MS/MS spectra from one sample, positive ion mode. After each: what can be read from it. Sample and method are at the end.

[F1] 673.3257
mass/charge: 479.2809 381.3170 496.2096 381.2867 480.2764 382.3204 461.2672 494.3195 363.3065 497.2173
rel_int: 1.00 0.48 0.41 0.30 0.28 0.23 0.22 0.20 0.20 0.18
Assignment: Best ion formula, uncertain: C33H55KNaO10+. Another ion of the same compound would help confirm this. Observed at 285 s.
Peak formulas, by exact mass: 479.2809 C21H44NaO10+ | 497.2173 C23H38KO9+

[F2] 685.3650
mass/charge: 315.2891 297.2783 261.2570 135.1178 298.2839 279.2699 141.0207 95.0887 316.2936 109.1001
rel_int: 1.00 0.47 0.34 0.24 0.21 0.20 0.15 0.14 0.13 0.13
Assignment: Low-mass fragments fit 135.1178 C10H15+. Observed at 252 s.

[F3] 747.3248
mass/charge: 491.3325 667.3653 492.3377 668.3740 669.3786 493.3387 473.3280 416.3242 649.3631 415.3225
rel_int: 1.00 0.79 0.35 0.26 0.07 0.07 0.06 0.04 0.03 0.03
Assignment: Best ion formula, uncertain: C33H56NaO15S+. Another ion of the same compound would help confirm this. Observed at 249 s.
Peak formulas, by exact mass: 667.3653 C33H56NaO12+ (SO3 lost)

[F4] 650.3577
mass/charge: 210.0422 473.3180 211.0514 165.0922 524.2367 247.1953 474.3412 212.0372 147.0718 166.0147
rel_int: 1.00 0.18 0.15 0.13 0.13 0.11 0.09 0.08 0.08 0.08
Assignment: Best ion formula, uncertain: C33H57KNO9+. Another ion of the same compound would help confirm this. Observed at 371 s.
Peak formulas, by exact mass: 165.0922 C10H13O2+ | 166.0147 C7H4NO4+ | 211.0514 C12H12KO+ | 473.3180 C31H46KO+ | 474.3412 C25H48NO7+

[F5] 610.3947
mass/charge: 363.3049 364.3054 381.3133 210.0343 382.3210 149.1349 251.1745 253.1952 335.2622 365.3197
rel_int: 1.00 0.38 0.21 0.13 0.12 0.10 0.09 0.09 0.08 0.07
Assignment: The ion is C33H56NO9+. Another ion of the same compound would help confirm this. Much of the strong signal is not assigned to this ion. Observed at 369 s.

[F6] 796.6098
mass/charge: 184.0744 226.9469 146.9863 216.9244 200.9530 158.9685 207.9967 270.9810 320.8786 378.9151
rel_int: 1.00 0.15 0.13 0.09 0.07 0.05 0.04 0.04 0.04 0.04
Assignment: Best ion formula, uncertain: C46H85NO7P+. The selected precursor is its M+2 isotope peak. Observed at 540 s.

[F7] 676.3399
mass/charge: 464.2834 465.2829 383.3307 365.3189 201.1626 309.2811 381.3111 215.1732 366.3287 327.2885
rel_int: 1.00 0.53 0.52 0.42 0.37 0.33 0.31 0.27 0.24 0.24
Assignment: Best ion formula, uncertain: C32H54NO12S+. This scan alone may not settle the call. Observed at 272 s.
Peak formulas, by exact mass: 201.1626 C15H21+ | 309.2811 C20H37O2+ | 327.2885 C20H39O3+ | 365.3189 C27H41+ | 381.3111 C27H41O+

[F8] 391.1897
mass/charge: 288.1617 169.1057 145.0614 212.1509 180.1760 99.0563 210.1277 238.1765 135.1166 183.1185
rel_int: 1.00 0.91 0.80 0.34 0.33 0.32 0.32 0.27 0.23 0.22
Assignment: Low-mass fragments fit 135.1166 C10H15+, 99.0563 C4H7N2O+. Observed at 252 s.

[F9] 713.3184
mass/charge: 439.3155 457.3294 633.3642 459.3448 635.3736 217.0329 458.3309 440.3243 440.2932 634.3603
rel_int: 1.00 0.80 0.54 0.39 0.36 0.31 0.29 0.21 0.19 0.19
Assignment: Mass differences fit SO3 to 633.3642. Observed at 296 s.

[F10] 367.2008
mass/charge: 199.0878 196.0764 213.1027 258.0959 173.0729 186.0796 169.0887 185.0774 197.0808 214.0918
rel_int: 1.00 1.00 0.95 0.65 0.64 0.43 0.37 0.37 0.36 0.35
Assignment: Best ion formula, uncertain: C22H27N2O3+. Observed at 308 s.
Peak formulas, by exact mass: 196.0764 C13H10NO+ | 199.0878 C12H11N2O+ | 213.1027 C13H13N2O+

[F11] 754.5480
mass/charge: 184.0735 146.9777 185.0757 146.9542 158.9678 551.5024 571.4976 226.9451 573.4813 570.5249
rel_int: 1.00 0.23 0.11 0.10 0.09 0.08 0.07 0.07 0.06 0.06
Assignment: A weak lead: SM 36:6;O3, C41H73N2O7P, [M+NH4]+. Observed at 504 s.
Peak formulas, by exact mass: 158.9678 CH4O7P+ | 184.0735 C5H15NO4P+

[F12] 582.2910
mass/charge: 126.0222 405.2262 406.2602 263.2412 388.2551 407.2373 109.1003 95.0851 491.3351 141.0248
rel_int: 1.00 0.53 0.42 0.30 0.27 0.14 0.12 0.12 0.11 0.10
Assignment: Mass differences fit C6H8O6 to 406.2602. Observed at 273 s.

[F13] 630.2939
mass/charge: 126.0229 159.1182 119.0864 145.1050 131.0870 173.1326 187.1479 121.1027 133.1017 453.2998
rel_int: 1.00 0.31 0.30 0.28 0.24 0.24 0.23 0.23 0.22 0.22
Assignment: Low-mass fragments fit 173.1326 C13H17+, 133.1017 C10H13+. Observed at 291 s.

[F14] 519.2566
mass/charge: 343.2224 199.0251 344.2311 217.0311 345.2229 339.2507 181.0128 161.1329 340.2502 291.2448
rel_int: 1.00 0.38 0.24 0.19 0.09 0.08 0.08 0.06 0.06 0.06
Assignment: Best ion formula, uncertain: C26H40NaO9+. Observed at 308 s.
Peak formulas, by exact mass: 161.1329 C12H17+ | 181.0128 C8H5O5+ | 199.0251 C8H7O6+ | 217.0311 C6H10NaO7+ | 343.2224 C20H32NaO3+

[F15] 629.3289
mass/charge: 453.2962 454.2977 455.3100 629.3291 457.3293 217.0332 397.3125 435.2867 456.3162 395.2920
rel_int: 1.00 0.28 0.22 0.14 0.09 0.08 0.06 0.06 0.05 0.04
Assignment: Best ion formula, uncertain: C33H50NaO10+. Observed at 278 s.
Peak formulas, by exact mass: 397.3125 C27H41O2+ | 453.2962 C27H42NaO4+ | 455.3100 C27H44NaO4+ | 629.3291 C33H50NaO10+ (precursor)

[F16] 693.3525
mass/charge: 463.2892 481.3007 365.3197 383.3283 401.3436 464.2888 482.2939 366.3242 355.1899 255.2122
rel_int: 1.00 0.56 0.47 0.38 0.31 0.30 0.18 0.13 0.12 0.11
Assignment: Ion C33H57O13S+, likely [M+H]+ of C33H56O13S; structure open. Class: Steroids and steroid derivatives. This scan alone may not settle the call. Observed at 302 s.
Peak formulas, by exact mass: 383.3283 C27H43O+

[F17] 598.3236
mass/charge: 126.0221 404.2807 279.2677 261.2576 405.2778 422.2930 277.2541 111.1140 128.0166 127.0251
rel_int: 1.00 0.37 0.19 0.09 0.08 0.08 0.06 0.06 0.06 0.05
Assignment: Formula candidates: C27H52NO11S+ (86% of fragment height). Observed at 291 s.

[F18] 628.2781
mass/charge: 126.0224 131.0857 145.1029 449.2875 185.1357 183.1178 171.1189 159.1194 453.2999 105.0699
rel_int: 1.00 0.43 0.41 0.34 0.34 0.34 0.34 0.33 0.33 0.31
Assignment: Low-mass fragments fit 131.0857 C10H11+, 105.0699 C8H9+. Observed at 284 s.

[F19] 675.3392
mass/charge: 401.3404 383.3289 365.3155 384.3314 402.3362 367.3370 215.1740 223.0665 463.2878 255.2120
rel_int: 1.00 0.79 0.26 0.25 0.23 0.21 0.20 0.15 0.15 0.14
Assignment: No confident match or formula. Observed at 289 s.

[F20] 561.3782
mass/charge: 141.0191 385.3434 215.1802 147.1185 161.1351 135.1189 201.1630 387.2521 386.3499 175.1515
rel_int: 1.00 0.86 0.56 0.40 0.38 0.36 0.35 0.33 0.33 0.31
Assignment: Best ion formula, uncertain: C33H53O7+. Observed at 304 s.
Peak formulas, by exact mass: 141.0191 C6H5O4+ | 201.1630 C15H21+ | 215.1802 C16H23+ | 385.3434 C27H45O+ | 387.2521 C24H35O4+

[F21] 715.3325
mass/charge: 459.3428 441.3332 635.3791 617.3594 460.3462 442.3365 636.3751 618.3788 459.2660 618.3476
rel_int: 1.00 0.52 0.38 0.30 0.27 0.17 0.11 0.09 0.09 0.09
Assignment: Best ion formula, uncertain: C33H56NaO13S+. Class: Steroids and steroid derivatives. Observed at 301 s.
Peak formulas, by exact mass: 459.2660 C20H43O9S+ | 617.3594 C33H54NaO9+ (H2O4S lost) | 635.3791 C33H56NaO10+ (SO3 lost)

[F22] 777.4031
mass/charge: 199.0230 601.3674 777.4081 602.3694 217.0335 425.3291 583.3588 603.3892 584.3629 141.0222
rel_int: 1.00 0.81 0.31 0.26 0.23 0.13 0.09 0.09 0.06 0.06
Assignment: Best ion formula, uncertain: C39H62NaO14+. Class: Steroids and steroid derivatives. Observed at 304 s.
Peak formulas, by exact mass: 199.0230 C8H7O6+ | 425.3291 C25H45O5+ | 601.3674 C33H54NaO8+ | 777.4081 C39H62NaO14+ (precursor)

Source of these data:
Source given for the study: animalia
Acquired on: maXis
Preparation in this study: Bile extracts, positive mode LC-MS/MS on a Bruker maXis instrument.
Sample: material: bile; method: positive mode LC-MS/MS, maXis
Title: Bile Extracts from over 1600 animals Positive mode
